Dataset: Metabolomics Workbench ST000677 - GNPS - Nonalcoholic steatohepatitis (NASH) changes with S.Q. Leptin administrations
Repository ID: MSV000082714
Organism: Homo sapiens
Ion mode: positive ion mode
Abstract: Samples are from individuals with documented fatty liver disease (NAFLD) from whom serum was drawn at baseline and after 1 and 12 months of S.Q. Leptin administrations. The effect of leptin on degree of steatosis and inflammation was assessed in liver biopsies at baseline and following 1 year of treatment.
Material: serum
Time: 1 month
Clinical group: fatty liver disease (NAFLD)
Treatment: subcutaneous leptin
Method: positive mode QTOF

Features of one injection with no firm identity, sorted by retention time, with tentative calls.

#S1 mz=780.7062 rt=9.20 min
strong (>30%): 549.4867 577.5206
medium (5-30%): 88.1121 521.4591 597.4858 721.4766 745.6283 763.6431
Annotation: Ion formula probably C48H94NO6+.
Peaks:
577.5206 C37H69O4+
549.4867 C35H65O4+
521.4591 C33H61O4+

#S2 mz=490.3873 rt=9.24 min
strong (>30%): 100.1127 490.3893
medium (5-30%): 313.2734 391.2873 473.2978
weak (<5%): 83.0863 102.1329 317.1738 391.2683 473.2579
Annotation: Ion formula probably C30H52NO4+.
Peaks:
490.3893 C30H52NO4+ (precursor)
313.2734 C19H37O3+
100.1127 C6H14N+
83.0863 C6H11+

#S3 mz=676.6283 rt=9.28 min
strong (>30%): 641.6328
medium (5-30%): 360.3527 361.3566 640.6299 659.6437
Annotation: Reads as inorganic or metal-containing ion.

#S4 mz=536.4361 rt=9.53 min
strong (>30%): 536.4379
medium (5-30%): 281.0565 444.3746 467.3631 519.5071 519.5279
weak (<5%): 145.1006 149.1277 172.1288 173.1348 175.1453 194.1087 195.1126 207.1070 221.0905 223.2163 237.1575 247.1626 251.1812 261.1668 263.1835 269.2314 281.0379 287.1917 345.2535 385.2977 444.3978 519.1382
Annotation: Low-mass fragments fit 149.1277 C6H17N2O2+, 145.1006 C11H13+. Formula: undetermined. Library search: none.

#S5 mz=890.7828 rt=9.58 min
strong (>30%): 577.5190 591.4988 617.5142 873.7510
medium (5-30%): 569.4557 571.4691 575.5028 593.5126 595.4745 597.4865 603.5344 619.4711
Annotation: Ion formula probably C55H104NO7+.
Peaks:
873.7510 C55H101O7+ (NH3 lost)
617.5142 C39H69O5+
603.5344 C39H71O4+
593.5126 C37H69O5+
591.4988 C37H67O5+
577.5190 C37H69O4+
575.5028 C37H67O4+

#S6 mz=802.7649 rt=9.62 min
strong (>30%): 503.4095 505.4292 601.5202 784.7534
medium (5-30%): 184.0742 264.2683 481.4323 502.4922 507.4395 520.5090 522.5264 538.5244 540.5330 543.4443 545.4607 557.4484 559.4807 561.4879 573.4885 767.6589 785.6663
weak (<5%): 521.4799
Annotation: Ion formula probably C52H100NO4+. A better scan would help confirm this.

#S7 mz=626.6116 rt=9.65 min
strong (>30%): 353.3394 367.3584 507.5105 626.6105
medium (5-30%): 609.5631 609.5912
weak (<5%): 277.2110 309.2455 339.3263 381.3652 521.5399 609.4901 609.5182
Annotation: Ranked ion formulas (unconfirmed): C39H80NO4+ (61% of fragment height). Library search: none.

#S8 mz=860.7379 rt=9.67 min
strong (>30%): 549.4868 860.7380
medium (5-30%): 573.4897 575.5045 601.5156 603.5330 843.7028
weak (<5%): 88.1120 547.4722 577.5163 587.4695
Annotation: Ion formula probably C53H98NO7+.
Peaks:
860.7380 C53H98NO7+ (precursor)
843.7028 C53H95O7+ (NH3 lost)
603.5330 C39H71O4+
601.5156 C39H69O4+
587.4695 C37H63O5+
577.5163 C37H69O4+
575.5045 C37H67O4+
573.4897 C37H65O4+
549.4868 C35H65O4+
547.4722 C35H63O4+

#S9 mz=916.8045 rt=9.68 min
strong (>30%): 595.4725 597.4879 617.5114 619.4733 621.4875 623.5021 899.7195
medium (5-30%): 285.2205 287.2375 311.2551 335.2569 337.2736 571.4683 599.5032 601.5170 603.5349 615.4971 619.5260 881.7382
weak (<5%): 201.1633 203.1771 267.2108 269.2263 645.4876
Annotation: Ion formula C57H106NO7+; adduct and structure open.

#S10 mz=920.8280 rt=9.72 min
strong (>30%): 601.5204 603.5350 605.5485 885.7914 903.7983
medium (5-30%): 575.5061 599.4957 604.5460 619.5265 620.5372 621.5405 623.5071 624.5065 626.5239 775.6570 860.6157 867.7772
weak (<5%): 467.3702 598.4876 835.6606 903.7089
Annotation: Ion formula probably C57H110NO7+.
Peaks:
903.7983 C57H107O7+ (NH3 lost)
885.7914 C57H105O6+ (H2O + NH3 lost)
867.7772 C57H103O5+ (2 H2O + NH3 lost)
619.5265 C39H71O5+
605.5485 C39H73O4+
603.5350 C39H71O4+
575.5061 C37H67O4+
467.3702 C28H51O5+

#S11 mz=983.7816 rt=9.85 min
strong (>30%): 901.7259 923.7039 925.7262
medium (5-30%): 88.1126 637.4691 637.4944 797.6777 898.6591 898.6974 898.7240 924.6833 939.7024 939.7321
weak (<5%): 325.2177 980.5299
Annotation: Ion formula probably C63H103N2O6+. This ion alone may not settle the call.
Peaks:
925.7262 C61H97O6+ (C2H6N2 lost)
923.7039 C60H93NO6+•
901.7259 C59H97O6+ (C4H6N2 lost)
898.7240 C59H96NO5+ (C4H7NO lost)
325.2177 C22H29O2+
88.1126 C5H14N+

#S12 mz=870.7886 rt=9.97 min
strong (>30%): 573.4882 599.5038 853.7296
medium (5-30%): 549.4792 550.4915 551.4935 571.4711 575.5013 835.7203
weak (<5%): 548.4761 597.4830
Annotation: Ion formula probably C56H104NO5+. This ion alone may not settle the call.
Peaks:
599.5038 C39H67O4+
575.5013 C37H67O4+
573.4882 C37H65O4+
571.4711 C37H63O4+

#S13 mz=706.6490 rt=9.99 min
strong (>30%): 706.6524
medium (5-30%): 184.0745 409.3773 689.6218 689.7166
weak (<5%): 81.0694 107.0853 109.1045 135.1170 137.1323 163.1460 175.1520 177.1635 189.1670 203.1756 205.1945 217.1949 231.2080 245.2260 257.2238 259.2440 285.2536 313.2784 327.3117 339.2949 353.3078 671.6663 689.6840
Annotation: Mass differences fit NH3 to 689.6218. Low-mass fragments fit 137.1323 C10H17+, 135.1170 C10H15+, 107.0853 C8H11+, 81.0694 C6H9+. Formula: undetermined. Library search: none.

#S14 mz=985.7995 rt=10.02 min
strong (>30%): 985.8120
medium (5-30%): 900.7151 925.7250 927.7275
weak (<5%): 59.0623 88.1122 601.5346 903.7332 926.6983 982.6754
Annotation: Ion formula probably C63H105N2O6+. This ion alone may not settle the call.
Peaks:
927.7275 C60H97NO6+•
925.7250 C61H97O6+ (C2H8N2 lost)
903.7332 C61H95N2O3+ (C2H10O3 lost)
900.7151 C59H96O6+•
601.5346 C43H69O+
88.1122 C5H14N+

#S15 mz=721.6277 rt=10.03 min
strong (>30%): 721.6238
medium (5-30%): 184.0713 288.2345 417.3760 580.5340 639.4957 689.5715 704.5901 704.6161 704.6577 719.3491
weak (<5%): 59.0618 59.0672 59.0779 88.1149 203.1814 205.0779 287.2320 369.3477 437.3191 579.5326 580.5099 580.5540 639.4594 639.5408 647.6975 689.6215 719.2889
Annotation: Ion formula probably C47H81N2O3+. This ion alone may not settle the call.

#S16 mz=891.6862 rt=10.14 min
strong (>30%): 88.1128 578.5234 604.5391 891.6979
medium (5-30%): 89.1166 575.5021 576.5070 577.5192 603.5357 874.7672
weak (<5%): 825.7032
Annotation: Ion formula C55H96KO6+; adduct and structure open. This ion alone may not settle the call.
Peaks:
604.5391 C39H72O4+•
603.5357 C39H71O4+
577.5192 C37H69O4+
575.5021 C37H67O4+

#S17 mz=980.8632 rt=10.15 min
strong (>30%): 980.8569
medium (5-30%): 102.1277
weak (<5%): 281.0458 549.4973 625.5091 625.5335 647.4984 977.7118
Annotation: Ion formula probably C63H114NO6+. A better scan would help confirm this.

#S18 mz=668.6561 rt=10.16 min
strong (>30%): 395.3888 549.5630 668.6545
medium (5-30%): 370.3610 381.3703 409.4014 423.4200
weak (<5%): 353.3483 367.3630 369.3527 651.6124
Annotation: Ranked ion formulas (unconfirmed): C42H86NO4+ (63% of fragment height). Under C42H86NO4+: peaks explained: 549.5630 C37H73O2+, 423.4200 C28H55O2+, 409.4014 C27H53O2+, 395.3888 C26H51O2+, 381.3703 C25H49O2+. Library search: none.

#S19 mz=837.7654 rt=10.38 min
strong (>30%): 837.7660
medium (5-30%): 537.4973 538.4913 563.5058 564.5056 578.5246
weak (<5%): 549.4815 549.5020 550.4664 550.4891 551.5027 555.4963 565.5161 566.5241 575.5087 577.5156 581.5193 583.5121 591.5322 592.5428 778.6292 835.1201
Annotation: Ion formula C51H101N2O6+; adduct and structure open. This ion alone may not settle the call.
